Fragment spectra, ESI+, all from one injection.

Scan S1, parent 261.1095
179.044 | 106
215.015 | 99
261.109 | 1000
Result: Ion formula probably C15H17O4+. A better scan would help confirm this. It comes off at 4.3 min.

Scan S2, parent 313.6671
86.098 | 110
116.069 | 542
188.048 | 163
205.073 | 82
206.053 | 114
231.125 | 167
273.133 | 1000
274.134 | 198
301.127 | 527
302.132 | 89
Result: By mass alone: 86.098 C5H12N+. It comes off at 4.4 min.

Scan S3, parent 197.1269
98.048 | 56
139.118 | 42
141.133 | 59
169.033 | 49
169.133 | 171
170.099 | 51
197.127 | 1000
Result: C10H17N2O2+; most likely C10H16N2O2 as [M+H]+. No structure assigned. A better scan would help confirm this. It comes off at 4.4 min.
Annotated peaks: m/z 197.127 precursor; m/z 169.133 C9H17N2O+ loss of CO

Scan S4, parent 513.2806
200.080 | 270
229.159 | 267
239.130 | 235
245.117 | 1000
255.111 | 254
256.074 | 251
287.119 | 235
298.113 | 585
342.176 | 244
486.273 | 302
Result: Precursor loses HCN to 486.273. It comes off at 4.5 min.

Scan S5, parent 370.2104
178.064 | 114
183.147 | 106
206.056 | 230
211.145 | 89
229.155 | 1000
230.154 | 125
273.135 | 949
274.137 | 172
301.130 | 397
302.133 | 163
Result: Formula candidates: C21H28N3O3+ (67% of fragment height). It comes off at 4.5 min.

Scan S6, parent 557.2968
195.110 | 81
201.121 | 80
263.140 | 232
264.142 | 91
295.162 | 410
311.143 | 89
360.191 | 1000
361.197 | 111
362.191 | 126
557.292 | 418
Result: C29H41N4O7+; most likely C29H40N4O7 as [M+H]+. No structure assigned. A better scan would help confirm this. It comes off at 4.6 min.
Annotated peaks: m/z 557.292 precursor; m/z 201.121 C9H17N2O3+; m/z 195.110 C5H15N4O4+

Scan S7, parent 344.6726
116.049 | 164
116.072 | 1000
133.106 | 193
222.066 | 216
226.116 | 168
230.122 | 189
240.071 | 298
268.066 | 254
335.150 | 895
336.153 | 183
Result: By mass alone: 116.072 C5H10NO2+. It comes off at 4.7 min.

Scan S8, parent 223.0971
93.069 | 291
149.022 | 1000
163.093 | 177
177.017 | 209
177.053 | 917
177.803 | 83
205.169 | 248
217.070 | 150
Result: Tentatively Diethyl phthalate, CCOC(=O)c1ccccc1C(=O)OCC (C12H14O4, [M+H]+). It comes off at 4.7 min.
Chance of each structure for C12H14O4 [M+H]+: Diethyl phthalate, CCOC(=O)c1ccccc1C(=O)OCC 61%; something else 39%
Annotated peaks: m/z 177.053 C10H9O3+ loss of C2H6O; m/z 149.022 C8H5O3+ loss of C4H10O; m/z 93.069 C7H9+ loss of C5H6O4

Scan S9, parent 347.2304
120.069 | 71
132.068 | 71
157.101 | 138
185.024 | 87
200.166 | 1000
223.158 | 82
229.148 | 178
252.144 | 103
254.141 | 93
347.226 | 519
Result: Formula candidates: C20H31N2O3+ (81% of fragment height). It comes off at 4.9 min.

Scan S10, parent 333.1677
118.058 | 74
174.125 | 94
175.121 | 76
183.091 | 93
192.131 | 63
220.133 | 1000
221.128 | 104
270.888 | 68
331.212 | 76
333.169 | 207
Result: C17H26NaO5+; most likely C17H26O5 as [M+Na]+. No structure assigned. This ion alone may not settle the call. It comes off at 4.9 min.

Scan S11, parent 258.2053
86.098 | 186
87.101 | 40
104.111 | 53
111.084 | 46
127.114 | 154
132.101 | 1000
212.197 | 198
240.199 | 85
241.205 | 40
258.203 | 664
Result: C14H28NO3+; most likely C14H27NO3 as [M+H]+. No structure assigned. A better scan would help confirm this. It comes off at 5.0 min.
Annotated peaks: m/z 258.203 precursor; m/z 132.101 C6H14NO2+ loss of C8H14O

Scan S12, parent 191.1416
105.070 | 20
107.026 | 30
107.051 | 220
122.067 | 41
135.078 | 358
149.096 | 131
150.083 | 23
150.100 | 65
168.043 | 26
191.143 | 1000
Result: Composition C13H19O+; not identified further. It comes off at 5.0 min.

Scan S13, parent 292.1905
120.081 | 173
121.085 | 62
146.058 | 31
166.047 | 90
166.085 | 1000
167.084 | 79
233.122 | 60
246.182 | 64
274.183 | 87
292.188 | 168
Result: C17H26NO3+; most likely C17H25NO3 as [M+H]+. No structure assigned. A better scan would help confirm this. It comes off at 5.0 min.
Chance of each structure for C17H25NO3 [M+H]+: Phe-C8:0, CCCCCCCC(=O)NC(Cc1ccccc1)C(=O)O 23%; CC(C)CCCCC(=O)NC(Cc1ccccc1)C(=O)O (in silico) 5%; CCC(C)CCCC(=O)NC(Cc1ccccc1)C(=O)O (in silico) 3%; something else 69%
Annotated peaks: m/z 292.188 precursor; m/z 166.085 C9H12NO2+ loss of C8H14O; m/z 120.081 C8H10N+ loss of C9H16O3

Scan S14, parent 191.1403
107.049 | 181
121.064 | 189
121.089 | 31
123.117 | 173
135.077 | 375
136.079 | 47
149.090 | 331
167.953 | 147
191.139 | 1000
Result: Precursor loses C4H8 to 135.077. By mass alone: 123.117 C9H15+. It comes off at 5.0 min.

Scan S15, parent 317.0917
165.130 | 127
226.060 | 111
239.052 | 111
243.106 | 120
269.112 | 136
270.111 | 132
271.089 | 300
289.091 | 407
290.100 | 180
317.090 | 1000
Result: Composition C19H13N2O3+; not identified further. A better scan would help confirm this. It comes off at 5.1 min.

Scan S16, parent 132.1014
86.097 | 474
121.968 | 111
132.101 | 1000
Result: Tentatively Leucine, CC(C)CC(N)C(=O)O or a related isomer (C6H13NO2, [M+H]+). Likely class: Carboxylic acids and derivatives. A better scan would help confirm this. It comes off at 5.4 min.
Chance of each structure for C6H13NO2 [M+H]+: Leucine, CC(C)CC(N)C(=O)O 53%; Isoleucine, CCC(C)C(N)C(=O)O 6%; something else 41%
Annotated peaks: m/z 132.101 precursor; m/z 86.097 C5H12N+ loss of CH2O2

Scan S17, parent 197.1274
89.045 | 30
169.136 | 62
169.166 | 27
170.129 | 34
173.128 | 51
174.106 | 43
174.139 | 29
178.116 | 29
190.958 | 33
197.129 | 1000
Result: Ion formula probably C10H17N2O2+. A better scan would help confirm this. It comes off at 5.5 min.

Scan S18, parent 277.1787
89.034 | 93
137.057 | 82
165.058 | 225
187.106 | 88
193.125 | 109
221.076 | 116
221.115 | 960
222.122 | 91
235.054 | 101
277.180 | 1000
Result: Ion formula probably C17H25O3+. A better scan would help confirm this. It comes off at 5.8 min.
Annotated peaks: m/z 277.180 precursor; m/z 221.115 C13H17O3+ loss of C4H8

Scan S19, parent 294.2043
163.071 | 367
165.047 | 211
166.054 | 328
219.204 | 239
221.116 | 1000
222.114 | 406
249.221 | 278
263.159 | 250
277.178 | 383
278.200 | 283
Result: Composition C17H28NO3+; not identified further. A better scan would help confirm this. Some main peaks are unassigned, so the spectrum may be mixed. It comes off at 5.8 min.

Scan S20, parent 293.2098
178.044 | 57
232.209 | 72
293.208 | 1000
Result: Ion formula probably C18H29O3+. A better scan would help confirm this. It comes off at 5.9 min.

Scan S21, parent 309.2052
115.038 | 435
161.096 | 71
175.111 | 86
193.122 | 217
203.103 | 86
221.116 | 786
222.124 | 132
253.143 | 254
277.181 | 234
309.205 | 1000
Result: C18H29O4+; most likely C18H28O4 as [M+H]+. No structure assigned. It comes off at 5.9 min.
Annotated peaks: m/z 309.205 precursor; m/z 277.181 C17H25O3+ loss of CH4O; m/z 253.143 C14H21O4+ loss of C4H8; m/z 221.116 C13H17O3+ loss of C5H12O; m/z 193.122 C12H17O2+ loss of C6H12O2; m/z 175.111 C12H15O+ loss of C6H14O3; m/z 161.096 C11H13O+ loss of C7H16O3; m/z 115.038 C5H7O3+ loss of C13H22O

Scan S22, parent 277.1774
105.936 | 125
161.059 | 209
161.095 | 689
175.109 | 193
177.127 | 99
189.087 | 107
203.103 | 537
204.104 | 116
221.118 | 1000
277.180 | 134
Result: Ion formula probably C17H25O3+. A better scan would help confirm this. It comes off at 6.0 min.
Annotated peaks: m/z 277.180 precursor; m/z 221.118 C13H17O3+ loss of C4H8; m/z 177.127 C12H17O+ loss of C5H8O2; m/z 161.095 C11H13O+ loss of C6H12O2; m/z 161.059 C10H9O2+ loss of C7H16O

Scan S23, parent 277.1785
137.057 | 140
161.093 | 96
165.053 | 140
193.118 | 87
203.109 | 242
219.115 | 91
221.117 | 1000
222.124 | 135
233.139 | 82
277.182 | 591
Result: C17H25O3+; most likely C17H24O3 as [M+H]+. No structure assigned. It comes off at 6.0 min.
Chance of each structure for C17H24O3 [M+H]+: CCCCC(=O)c1c(O)cc(O)c(CC=C(C)C)c1C 14%; butyl 2-[(4-hydroxyphenyl)methylidene]hexanoate, CCCCOC(=O)C(=Cc1ccc(O)cc1)CCCC 7%; CCCCC1=C(OC)C(=O)C(C)=C(CC=C(C)C)C1=O 4%; something else 75%
Annotated peaks: m/z 277.182 precursor; m/z 221.117 C13H17O3+ loss of C4H8; m/z 165.053 C9H9O3+ loss of C8H16

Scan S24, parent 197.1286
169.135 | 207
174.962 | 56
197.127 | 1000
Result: C10H17N2O2+; most likely C10H16N2O2 as [M+H]+. No structure assigned. A better scan would help confirm this. It comes off at 6.1 min.
Annotated peaks: m/z 197.127 precursor; m/z 169.135 C9H17N2O+ loss of CO

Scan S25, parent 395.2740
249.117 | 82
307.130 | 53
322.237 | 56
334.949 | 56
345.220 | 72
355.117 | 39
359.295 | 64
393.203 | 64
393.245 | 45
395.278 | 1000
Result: Ion formula probably C21H40NaO5+. This ion alone may not settle the call. It comes off at 6.2 min.

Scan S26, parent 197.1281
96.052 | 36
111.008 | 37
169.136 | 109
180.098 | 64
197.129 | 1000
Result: Ion formula probably C10H17N2O2+. It comes off at 6.2 min.

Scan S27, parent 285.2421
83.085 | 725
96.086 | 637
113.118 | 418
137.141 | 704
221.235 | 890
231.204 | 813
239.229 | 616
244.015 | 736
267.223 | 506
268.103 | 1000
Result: By mass alone: 83.085 C6H11+. It comes off at 6.2 min.

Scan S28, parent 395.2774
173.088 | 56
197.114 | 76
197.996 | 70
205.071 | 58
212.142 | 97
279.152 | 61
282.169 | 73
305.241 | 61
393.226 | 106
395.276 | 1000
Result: Ion formula probably C21H40NaO5+. This ion alone may not settle the call. It comes off at 6.2 min.

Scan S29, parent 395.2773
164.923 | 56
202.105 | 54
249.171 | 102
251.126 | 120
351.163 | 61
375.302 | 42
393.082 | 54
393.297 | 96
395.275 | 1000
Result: Ion formula probably C21H40NaO5+. This ion alone may not settle the call. It comes off at 6.2 min.

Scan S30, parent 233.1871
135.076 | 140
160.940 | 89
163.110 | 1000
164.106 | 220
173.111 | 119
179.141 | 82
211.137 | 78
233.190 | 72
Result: C16H25O+; most likely C16H24O as [M+H]+. No structure assigned. A better scan would help confirm this. It comes off at 6.2 min.
Annotated peaks: m/z 233.190 precursor; m/z 179.141 C12H19O+ loss of C4H6; m/z 163.110 C11H15O+ loss of C5H10

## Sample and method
Source: Staphylococcus epidermidis
Acquired on: maXis
Sample metadata: medium: Tryptic Soy Broth; setting: healthy human skin isolate; material: bacterial culture supernatant extract; extract: methanol
Study: Staphylococcus healthy skin isolates
